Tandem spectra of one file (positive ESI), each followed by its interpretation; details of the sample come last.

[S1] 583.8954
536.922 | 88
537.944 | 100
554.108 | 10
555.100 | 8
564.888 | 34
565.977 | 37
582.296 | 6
Likely inorganic or metal-containing ion. Confidence 0.65. Elutes at 9.8 min. Collision energy 35.

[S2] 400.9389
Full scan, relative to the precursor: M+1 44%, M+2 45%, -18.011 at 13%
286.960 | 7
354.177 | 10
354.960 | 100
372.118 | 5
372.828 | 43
Likely inorganic or metal-containing ion. Confidence 0.65. Elutes at 10.1 min. Collision energy 35.

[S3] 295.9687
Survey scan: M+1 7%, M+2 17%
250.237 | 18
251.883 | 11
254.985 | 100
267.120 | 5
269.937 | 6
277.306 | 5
Likely inorganic or metal-containing ion. Confidence 0.65. Elutes at 10.2 min. Collision energy 35.

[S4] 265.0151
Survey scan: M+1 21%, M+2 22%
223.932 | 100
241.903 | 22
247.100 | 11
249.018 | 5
Likely inorganic or metal-containing ion. This scan alone may not settle the call. Confidence 0.78. Elutes at 10.5 min. Collision energy 35.

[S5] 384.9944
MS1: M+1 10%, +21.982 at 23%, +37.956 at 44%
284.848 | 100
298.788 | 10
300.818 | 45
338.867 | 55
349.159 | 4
Likely inorganic or metal-containing ion. Confidence 0.65. Elutes at 10.6 min. Collision energy 35.

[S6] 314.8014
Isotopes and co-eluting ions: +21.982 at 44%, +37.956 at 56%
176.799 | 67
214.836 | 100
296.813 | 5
Likely inorganic or metal-containing ion. Confidence 0.65. Elutes at 10.6 min. Collision energy 35.

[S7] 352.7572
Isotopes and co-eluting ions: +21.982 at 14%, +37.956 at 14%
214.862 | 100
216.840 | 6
Likely inorganic or metal-containing ion. Confidence 0.65. Elutes at 10.7 min. Collision energy 35.

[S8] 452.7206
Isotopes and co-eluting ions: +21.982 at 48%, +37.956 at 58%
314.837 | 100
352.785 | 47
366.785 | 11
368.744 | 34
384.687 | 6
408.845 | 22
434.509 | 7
Likely inorganic or metal-containing ion. Confidence 0.65. Elutes at 10.7 min. Collision energy 35.

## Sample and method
Listed for the study as a whole: Petroselinum crispum, blank sample
Acquired on: LTQ-FT (Thermo Fisher Scientific)
Sample metadata: organism: Petroselinum crispum; cultivar: Paramount; tissue: root
Title: LC-MS analysis of parsley
